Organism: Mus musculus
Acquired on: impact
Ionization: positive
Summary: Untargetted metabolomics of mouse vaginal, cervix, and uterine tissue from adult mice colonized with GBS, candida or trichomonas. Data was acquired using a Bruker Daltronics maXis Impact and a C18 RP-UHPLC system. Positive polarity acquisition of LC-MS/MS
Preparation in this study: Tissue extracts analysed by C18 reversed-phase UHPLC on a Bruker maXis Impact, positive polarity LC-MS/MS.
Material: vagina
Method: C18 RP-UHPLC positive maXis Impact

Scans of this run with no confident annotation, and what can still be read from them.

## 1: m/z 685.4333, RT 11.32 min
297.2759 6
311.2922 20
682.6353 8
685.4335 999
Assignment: Ion formula C42H63NaO4P+; adduct and structure open. Another ion of the same compound would help confirm this.

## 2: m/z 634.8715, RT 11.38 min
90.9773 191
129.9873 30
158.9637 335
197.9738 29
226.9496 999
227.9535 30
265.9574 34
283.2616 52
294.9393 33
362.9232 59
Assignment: Likely inorganic or metal-containing ion.

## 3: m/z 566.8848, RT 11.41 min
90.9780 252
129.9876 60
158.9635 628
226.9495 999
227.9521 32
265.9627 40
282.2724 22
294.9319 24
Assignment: Likely inorganic or metal-containing ion.

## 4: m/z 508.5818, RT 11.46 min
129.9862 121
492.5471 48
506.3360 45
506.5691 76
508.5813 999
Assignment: Tentative composition C35H74N+. A better scan would help confirm this.

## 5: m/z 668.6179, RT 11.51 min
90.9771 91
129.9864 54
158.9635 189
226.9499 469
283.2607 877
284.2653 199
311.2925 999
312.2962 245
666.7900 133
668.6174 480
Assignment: Tentative composition C41H82NO5+.

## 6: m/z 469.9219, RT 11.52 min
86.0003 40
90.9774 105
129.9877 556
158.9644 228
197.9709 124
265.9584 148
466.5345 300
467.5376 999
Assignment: Likely inorganic or metal-containing ion.

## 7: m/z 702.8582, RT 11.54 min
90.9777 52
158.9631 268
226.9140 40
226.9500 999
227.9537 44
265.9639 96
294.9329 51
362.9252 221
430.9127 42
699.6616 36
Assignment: Probably not a sample metabolite as such: salt cluster ion, C7H14O21P2Na9+.

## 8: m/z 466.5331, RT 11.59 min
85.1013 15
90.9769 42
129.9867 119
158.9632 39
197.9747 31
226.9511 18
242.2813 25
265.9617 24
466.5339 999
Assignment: Likely inorganic or metal-containing ion.

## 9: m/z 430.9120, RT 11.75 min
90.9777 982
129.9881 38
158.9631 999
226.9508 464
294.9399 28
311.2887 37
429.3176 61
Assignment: Likely inorganic or metal-containing ion.

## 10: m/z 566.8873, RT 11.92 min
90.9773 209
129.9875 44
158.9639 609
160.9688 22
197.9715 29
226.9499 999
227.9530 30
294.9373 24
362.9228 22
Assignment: Likely inorganic or metal-containing ion.

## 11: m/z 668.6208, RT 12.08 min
90.9786 46
158.9650 178
226.9506 322
265.9641 67
283.2184 40
283.2636 824 C18H35O2+
284.2659 244
311.2936 999 C20H39O2+
312.2976 220
668.6229 337 C41H82NO5+ (precursor)
Assignment: Tentative composition C41H82NO5+.

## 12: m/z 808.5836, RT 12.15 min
146.9817 999
184.0732 704 C5H15NO4P+
207.9979 251
603.5380 189
625.5168 379
627.5345 300 C41H71O4+
749.5093 440 C43H74O8P+
750.5126 246 C42H73NO8P+
751.5270 251 C43H76O8P+
808.5842 745 C46H83NO8P+ (precursor)
Assignment: Tentative composition C46H83NO8P+. A better scan would help confirm this.

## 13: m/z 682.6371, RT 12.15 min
158.9631 32
226.9505 90
283.2637 254 C18H35O2+
284.2654 75
297.2780 617 C19H37O2+
298.2812 139
311.2946 999 C20H39O2+
312.2966 203
398.3651 57 C24H48NO3+
682.6382 383 C42H84NO5+ (precursor)
Assignment: Tentative composition C42H84NO5+.
Possible structures for C42H83NO5 [M+H]+ (probability): CCCCCCCCCCCCCCCCCC(=O)OCCN(CCO)CCOC(=O)CCCCCCCCCCCCCCCCC (30%) | none of these (70%)

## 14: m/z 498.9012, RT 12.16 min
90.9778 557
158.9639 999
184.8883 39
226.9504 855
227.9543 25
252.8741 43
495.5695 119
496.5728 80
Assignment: Probably not a sample metabolite as such: salt cluster ion, C7H3O10F6Na6+.

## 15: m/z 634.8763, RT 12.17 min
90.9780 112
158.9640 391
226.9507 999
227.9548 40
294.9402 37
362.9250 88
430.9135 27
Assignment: Likely inorganic or metal-containing ion.
